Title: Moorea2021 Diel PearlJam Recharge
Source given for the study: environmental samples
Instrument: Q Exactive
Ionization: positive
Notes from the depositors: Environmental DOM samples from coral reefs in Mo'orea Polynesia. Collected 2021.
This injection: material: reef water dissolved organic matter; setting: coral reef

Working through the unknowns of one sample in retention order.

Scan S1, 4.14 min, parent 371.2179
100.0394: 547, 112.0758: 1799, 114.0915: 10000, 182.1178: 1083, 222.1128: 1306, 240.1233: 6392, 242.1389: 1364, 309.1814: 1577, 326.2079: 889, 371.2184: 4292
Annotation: C18H31N2O6+; most likely C18H30N2O6 as [M+H]+. No structure assigned. A better scan would help confirm this. (p = 0.73)

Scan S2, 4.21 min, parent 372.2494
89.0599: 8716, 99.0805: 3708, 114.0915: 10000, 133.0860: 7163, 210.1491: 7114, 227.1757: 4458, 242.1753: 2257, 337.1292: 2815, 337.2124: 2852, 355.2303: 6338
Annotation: Mass differences fit H2O + NH3 to 337.2124. Ion formula probably C18H34N3O5+. (p = 0.82)

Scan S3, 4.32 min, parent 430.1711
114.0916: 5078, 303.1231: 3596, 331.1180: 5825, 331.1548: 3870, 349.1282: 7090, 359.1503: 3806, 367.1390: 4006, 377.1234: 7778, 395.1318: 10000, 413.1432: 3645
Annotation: Composition C19H28NO10+; not identified further. (p = 1.00)

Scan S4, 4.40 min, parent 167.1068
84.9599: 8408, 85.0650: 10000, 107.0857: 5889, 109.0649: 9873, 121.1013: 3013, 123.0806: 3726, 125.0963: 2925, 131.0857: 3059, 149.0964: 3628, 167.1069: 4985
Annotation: Mass differences fit H2O to 149.0964, 2 H2O to 131.0857, CH2O2 to 121.1013, C2H4O2 to 107.0857. C10H15O2+; most likely C10H14O2 as [M+H]+. No structure assigned. (p = 0.83)

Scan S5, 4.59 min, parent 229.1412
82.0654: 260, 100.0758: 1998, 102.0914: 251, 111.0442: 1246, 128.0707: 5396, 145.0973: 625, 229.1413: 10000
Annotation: Composition C10H22NaO4+; not identified further. Another ion of the same compound would help confirm this.

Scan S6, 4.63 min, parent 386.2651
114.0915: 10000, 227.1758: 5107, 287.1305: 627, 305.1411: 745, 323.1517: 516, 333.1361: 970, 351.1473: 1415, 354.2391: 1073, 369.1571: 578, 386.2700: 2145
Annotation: Mass differences fit CH4O to 354.2391. C19H36N3O5+; most likely C19H35N3O5 as [M+H]+. No structure assigned. (p = 0.87)

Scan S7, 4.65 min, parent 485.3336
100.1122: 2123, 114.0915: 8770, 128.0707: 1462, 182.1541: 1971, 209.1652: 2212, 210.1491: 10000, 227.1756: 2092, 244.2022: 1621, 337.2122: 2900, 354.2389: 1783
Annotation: C24H45N4O6+; most likely C24H44N4O6 as [M+H]+. No structure assigned. (p = 0.89)

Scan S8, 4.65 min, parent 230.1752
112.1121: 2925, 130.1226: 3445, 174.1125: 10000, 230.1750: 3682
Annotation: Mass differences fit C4H8 to 174.1125. [M+H]+ of C12H23NO3, probably Icaridin, CCC(C)OC(=O)N1CCCCC1CCO. Class: Piperidines. (p = 0.81).
Chance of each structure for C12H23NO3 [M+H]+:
0.81 Icaridin, CCC(C)OC(=O)N1CCCCC1CCO
0.19 other
